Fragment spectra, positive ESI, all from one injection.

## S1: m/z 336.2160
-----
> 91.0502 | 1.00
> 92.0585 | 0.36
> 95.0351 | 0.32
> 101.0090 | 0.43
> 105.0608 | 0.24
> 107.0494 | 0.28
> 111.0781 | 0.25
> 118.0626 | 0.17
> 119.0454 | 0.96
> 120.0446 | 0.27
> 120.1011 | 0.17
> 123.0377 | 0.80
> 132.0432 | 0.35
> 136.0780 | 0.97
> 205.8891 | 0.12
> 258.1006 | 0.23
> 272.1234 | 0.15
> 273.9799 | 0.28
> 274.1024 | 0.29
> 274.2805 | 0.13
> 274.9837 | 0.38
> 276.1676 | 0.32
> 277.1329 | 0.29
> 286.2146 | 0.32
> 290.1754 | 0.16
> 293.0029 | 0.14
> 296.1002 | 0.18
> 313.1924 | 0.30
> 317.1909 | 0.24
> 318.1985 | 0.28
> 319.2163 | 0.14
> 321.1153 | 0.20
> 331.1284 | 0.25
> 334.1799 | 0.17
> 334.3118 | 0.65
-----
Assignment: Ion formula probably C19H30NO4+. Much of the strong signal is not assigned to this ion. Eluted at 1094 s.

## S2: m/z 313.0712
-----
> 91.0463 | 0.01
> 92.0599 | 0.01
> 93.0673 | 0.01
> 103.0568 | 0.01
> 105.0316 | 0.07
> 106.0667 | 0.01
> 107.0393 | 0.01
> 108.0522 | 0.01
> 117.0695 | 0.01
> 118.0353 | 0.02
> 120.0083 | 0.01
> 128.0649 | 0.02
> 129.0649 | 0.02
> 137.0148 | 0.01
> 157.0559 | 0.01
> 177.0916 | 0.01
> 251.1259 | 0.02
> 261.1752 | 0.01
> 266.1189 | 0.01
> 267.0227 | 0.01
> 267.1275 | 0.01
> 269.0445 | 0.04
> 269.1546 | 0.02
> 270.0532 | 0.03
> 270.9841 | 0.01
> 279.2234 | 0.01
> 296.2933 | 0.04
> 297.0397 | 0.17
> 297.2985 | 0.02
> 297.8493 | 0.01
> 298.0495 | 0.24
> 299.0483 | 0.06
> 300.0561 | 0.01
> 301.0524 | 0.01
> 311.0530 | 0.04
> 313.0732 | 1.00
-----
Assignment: Ion C17H13O6+, likely [M+H]+ of C17H12O6; structure open. Eluted at 1143 s.

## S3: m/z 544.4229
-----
> 101.0622 | 0.09
> 105.0676 | 0.25 <C8H9+>
> 107.0845 | 0.11 <C8H11+>
> 118.0556 | 0.07
> 130.0662 | 0.07 <C9H8N+>
> 266.1347 | 0.09
> 273.2186 | 0.08 <C19H29O+>
> 275.1170 | 0.08
> 291.2304 | 0.11 <C19H31O2+>
> 300.1558 | 0.09
> 315.1388 | 0.08
> 321.2500 | 0.09
> 351.2535 | 0.10
> 353.2174 | 0.10
> 358.2494 | 0.07
> 369.2783 | 0.13
> 387.3032 | 0.11
> 388.2878 | 0.11
> 405.3016 | 0.10
> 437.3517 | 0.18
> 455.3535 | 0.35 <C30H47O3+ loss of H11NO4>
> 456.3727 | 0.09
> 473.3566 | 1.00 <C30H49O4+ loss of H9NO3>
> 474.3581 | 0.16
> 491.3690 | 0.96 <C30H51O5+ loss of 2 H2O + NH3>
> 491.5134 | 0.08
> 492.3600 | 0.21
> 508.9494 | 0.07
> 509.3756 | 0.29 <C30H53O6+ loss of H2O + NH3>
> 510.3788 | 0.11
> 524.4056 | 0.09
> 527.3998 | 0.08
> 529.2004 | 0.11
> 529.3877 | 0.09
> 542.1196 | 0.07
> 542.2706 | 0.09
-----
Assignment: Ion formula probably C30H58NO7+. Confidence 0.58. Eluted at 1159 s.

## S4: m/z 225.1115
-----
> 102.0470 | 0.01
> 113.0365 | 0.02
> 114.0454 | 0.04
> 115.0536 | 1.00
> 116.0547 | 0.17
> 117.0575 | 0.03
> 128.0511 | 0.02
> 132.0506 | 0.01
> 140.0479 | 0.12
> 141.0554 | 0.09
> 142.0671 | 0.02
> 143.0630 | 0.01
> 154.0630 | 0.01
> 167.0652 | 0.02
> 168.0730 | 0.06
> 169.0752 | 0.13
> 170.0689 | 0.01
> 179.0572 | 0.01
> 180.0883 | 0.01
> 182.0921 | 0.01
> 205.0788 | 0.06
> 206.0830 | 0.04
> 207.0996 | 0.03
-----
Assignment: Tentative formulas, best first: C12H17O4+ 0.86. If right, neutral C12H16O4, [M+H]+. If C12H17O4+: fragments: 141.0554 C7H9O3+, 115.0536 C9H7+. Eluted at 1149 s.

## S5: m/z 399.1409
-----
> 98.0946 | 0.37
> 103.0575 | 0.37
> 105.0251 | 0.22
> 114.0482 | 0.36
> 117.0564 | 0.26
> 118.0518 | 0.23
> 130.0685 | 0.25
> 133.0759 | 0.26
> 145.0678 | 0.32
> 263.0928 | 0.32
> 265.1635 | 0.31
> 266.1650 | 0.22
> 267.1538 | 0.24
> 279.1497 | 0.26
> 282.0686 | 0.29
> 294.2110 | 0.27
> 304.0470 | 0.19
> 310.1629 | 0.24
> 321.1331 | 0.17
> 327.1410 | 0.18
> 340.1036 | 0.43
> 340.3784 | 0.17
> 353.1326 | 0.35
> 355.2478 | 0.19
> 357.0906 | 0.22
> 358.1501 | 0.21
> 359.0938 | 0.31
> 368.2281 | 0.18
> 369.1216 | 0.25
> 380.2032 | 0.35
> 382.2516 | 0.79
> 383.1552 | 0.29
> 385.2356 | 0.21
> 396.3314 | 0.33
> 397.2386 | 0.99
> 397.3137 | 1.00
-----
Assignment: Losses from the precursor: C3H6 to 357.0906, CH2O2 to 353.1326. Fragments with one fitting formula: 98.0946 C6H12N+. Eluted at 1126 s.

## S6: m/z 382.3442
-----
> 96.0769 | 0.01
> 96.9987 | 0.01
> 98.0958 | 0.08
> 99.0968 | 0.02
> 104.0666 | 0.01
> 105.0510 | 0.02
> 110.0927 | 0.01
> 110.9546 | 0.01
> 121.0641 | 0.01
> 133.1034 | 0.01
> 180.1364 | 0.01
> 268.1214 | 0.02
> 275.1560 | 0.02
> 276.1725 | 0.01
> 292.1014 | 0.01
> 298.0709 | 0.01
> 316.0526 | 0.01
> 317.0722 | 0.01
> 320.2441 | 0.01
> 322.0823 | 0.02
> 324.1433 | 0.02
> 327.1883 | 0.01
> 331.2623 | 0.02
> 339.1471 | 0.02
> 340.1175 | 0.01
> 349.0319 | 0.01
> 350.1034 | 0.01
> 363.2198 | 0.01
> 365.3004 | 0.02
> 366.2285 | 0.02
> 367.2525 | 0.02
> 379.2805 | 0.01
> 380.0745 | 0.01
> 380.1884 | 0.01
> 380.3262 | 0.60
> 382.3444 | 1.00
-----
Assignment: Fragments with one fitting formula: 98.0958 C6H12N+. Tentative formulas, best first: C27H44N+ 0.14; C22H44N3O2+ 0.12. Eluted at 1146 s.

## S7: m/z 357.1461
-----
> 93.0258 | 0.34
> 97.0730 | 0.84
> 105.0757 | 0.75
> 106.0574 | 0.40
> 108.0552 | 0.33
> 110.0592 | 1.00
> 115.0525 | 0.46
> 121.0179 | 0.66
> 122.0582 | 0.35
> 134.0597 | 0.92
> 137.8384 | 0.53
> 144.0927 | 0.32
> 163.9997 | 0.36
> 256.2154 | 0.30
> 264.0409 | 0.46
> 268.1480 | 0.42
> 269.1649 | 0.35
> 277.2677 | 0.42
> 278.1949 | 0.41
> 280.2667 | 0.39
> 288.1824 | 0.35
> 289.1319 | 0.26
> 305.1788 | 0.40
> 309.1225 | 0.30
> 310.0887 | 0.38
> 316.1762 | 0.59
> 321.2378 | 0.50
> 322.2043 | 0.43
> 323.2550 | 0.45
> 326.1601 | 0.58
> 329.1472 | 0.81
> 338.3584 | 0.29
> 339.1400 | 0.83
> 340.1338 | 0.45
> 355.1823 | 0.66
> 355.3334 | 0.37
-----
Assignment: Losses from the precursor: CO to 329.1472. Eluted at 1098 s.

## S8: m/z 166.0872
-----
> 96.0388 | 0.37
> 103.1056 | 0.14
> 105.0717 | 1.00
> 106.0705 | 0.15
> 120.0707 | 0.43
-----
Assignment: Ion formula probably C9H12NO2+. Much of the strong signal is not assigned to this ion. Eluted at 1125 s.

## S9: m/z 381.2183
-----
> 98.0945 | 0.24 <C6H12N+>
> 103.0512 | 0.27 <C3H7N2O2+>
> 104.0557 | 0.08
> 105.0633 | 0.11
> 106.0616 | 0.08
> 108.0525 | 0.05
> 109.0682 | 0.06
> 119.0705 | 0.15 <C5H11O3+>
> 120.0851 | 0.06
> 123.0833 | 0.10
> 124.0607 | 0.05
> 130.0661 | 0.13 <C9H8N+>
> 131.0812 | 0.07 <C5H11N2O2+>
> 147.0876 | 0.05
> 265.1380 | 0.08
> 267.1781 | 0.05
> 268.1339 | 1.00 <C17H18NO2+>
> 269.1485 | 0.12
> 277.1451 | 0.11
> 278.1993 | 0.05
> 279.1463 | 0.07 <C18H19N2O+>
> 281.0676 | 0.05
> 319.1714 | 0.06 <C22H23O2+ loss of CH6N2O>
> 320.2024 | 0.06 <C22H26NO+ loss of CH3NO2>
> 321.2015 | 0.10
> 322.2341 | 0.06
> 325.1677 | 0.05
> 335.1818 | 0.07
> 336.2335 | 0.08
> 362.2823 | 0.06
> 363.0782 | 0.06
> 363.1664 | 0.07
> 364.3000 | 0.09
> 376.7534 | 0.07
> 378.3143 | 0.13
> 379.3097 | 0.68
-----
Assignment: Ion formula probably C23H29N2O3+. Confidence 0.58. Eluted at 1098 s.
Ranked candidates for C23H28N2O3 [M+H]+: O=C(C(Cc1ccccc1)N1C(=O)C2C3CCC(C3)C2C1=O)N1CCCCC1 (44%); not listed (56%)

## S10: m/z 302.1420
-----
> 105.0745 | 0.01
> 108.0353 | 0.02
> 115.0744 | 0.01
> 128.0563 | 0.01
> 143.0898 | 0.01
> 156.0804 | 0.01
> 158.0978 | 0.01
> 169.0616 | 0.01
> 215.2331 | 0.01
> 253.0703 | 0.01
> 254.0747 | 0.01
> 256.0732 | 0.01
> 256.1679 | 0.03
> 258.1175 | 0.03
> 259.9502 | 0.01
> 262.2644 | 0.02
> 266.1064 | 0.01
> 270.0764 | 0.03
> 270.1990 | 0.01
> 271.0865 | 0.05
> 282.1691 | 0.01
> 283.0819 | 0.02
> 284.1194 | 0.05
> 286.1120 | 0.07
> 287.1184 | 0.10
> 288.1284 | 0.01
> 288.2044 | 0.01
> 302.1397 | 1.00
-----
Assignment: Tentative formulas, best first: C14H24NO4S+ 0.20. Eluted at 1089 s.

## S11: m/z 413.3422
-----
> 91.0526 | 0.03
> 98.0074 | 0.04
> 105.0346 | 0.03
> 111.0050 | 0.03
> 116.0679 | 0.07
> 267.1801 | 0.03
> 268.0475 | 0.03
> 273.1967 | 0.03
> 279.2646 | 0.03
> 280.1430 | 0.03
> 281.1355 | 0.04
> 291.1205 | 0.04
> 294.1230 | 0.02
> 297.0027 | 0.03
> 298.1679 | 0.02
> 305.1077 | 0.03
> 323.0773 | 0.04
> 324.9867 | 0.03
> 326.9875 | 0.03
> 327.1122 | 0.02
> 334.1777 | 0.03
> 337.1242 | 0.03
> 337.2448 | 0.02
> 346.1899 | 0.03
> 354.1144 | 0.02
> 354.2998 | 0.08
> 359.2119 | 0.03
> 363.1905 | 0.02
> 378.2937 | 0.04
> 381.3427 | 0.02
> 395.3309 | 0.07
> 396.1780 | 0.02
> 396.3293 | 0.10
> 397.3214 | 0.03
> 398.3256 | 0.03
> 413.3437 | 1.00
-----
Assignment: Ion formula probably C28H45O2+. Eluted at 1133 s.

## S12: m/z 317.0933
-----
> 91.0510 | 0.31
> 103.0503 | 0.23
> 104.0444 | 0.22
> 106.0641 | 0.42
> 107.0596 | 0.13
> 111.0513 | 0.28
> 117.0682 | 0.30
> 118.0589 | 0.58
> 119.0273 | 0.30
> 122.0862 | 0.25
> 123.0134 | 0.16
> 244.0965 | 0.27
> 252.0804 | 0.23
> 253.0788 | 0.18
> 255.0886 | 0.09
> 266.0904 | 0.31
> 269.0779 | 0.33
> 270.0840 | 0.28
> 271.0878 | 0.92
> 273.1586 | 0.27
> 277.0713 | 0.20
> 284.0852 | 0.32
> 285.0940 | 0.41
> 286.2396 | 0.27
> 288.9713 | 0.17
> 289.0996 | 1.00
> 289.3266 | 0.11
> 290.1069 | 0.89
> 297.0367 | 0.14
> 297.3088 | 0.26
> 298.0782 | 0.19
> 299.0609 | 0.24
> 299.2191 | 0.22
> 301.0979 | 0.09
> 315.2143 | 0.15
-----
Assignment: Ion formula probably C17H14N2NaO3+. This ion alone may not settle the call. Eluted at 1120 s.

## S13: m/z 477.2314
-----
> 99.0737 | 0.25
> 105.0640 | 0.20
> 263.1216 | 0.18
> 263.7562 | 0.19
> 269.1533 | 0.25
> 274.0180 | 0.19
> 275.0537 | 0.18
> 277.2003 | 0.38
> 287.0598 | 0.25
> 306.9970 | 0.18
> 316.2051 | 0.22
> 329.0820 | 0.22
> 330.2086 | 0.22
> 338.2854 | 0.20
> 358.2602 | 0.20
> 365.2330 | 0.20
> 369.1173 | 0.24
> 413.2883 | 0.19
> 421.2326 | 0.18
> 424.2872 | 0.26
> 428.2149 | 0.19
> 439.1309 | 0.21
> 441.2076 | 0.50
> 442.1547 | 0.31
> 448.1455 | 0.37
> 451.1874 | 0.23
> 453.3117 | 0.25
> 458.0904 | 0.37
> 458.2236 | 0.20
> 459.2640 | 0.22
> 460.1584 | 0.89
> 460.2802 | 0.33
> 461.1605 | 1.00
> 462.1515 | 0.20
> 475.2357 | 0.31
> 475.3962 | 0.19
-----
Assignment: Losses from the precursor: 2 H2O to 441.2076. Fragments with one fitting formula: 105.0640 C3H9N2O2+. Eluted at 1080 s.

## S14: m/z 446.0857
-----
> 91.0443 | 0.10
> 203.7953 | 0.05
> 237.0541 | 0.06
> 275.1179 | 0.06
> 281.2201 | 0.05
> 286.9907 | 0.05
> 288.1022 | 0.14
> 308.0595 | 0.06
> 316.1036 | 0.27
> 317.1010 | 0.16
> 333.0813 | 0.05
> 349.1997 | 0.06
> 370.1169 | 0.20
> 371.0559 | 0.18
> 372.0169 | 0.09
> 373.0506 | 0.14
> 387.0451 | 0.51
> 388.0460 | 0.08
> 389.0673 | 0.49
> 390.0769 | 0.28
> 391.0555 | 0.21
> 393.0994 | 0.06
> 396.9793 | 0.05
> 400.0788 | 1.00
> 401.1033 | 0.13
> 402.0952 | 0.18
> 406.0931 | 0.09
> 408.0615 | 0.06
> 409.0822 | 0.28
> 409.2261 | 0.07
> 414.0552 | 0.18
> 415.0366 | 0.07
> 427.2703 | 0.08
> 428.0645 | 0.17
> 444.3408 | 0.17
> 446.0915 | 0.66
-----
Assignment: Losses from the precursor: CH4O to 414.0552, CO2 to 402.0952, CH2O2 to 400.0788. Eluted at 1155 s.

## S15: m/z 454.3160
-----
> 91.0541 | 0.03
> 105.0721 | 0.07
> 106.0902 | 0.04
> 110.0956 | 0.04
> 124.0332 | 0.02
> 133.1095 | 0.03
> 159.1301 | 0.03
> 253.1684 | 0.03
> 264.1824 | 0.03
> 279.2051 | 0.06
> 288.7296 | 0.03
> 293.1761 | 0.03
> 307.0742 | 0.02
> 307.2278 | 0.02
> 327.2306 | 1.00 <C22H31O2+>
> 328.2372 | 0.28
> 340.2332 | 0.03
> 341.2671 | 0.03
> 344.2297 | 0.03
> 345.2419 | 0.37 <C22H33O3+>
> 346.2430 | 0.09
> 347.2192 | 0.03
> 347.3352 | 0.03
> 353.1364 | 0.03
> 376.1055 | 0.03
> 385.8142 | 0.03
> 393.1757 | 0.03
> 393.2808 | 0.04
> 394.2039 | 0.03
> 417.2278 | 0.03
> 419.2400 | 0.03
> 422.3329 | 0.03
> 425.3540 | 0.04
> 438.2902 | 0.05
> 452.0900 | 0.04
> 452.3095 | 0.09
-----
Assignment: Ion formula probably C25H44NO6+. Confidence 0.57. Eluted at 1151 s.

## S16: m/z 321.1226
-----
> 91.0499 | 0.11 <C2H7N2O2+>
> 92.0527 | 0.01
> 101.0522 | 0.01
> 103.0486 | 0.04 <C3H7N2O2+>
> 104.0404 | 0.01
> 106.0699 | 0.01
> 107.0504 | 0.10 <C7H7O+>
> 110.0618 | 0.01
> 115.0490 | 0.02 <C4H7N2O2+>
> 116.0477 | 0.02 <C8H6N+>
> 117.0621 | 0.04
> 118.0609 | 0.23
> 119.0703 | 0.06
> 130.0766 | 0.01
> 132.0438 | 0.03 <C8H6NO+>
> 134.0616 | 0.03
> 135.0458 | 0.01
> 142.0538 | 0.01
> 145.0441 | 0.01
> 162.1112 | 0.01
> 187.0846 | 0.07 <C11H11N2O+>
> 250.1400 | 0.01
> 259.0764 | 0.02 <C18H11O2+ loss of CH6N2O>
> 273.1157 | 0.01
> 277.0801 | 0.02
> 278.1053 | 0.02
> 289.0919 | 0.03
> 293.1293 | 0.07 <C18H17N2O2+ loss of CO>
> 294.1143 | 0.02 <C18H16NO3+ loss of HCN>
> 303.1088 | 0.02 <C19H15N2O2+ loss of H2O>
> 304.1834 | 0.04
> 306.0956 | 0.18
> 307.1042 | 0.01 <C18H15N2O3+ loss of CH2>
> 319.2840 | 0.01
> 319.3705 | 0.02
> 321.1224 | 1.00 <C19H17N2O3+ (precursor)>
-----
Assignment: Ion formula probably C19H17N2O3+. Confidence 0.58. Eluted at 1122 s.
Ranked candidates for C19H16N2O3 [M+H]+: COc1ccc(C=c2nc(O)c(=Cc3ccccc3)[nH]c2=O)cc1 (29%); COc1cccc2c1Oc1nc(-c3ccc(C)cc3)[nH]c(=O)c1C2 (10%); not listed (61%)

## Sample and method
Sample origin: Bacteria (unidentified marine isolate)
Acquired on: micrOTOF-Q II
This injection: medium: A1 liquid medium; insecticidal activity class: C; method: C18 reverse phase, ESI positive, micrOTOF-Q II; extract: ethyl acetate; material: bacterial culture extract
Title: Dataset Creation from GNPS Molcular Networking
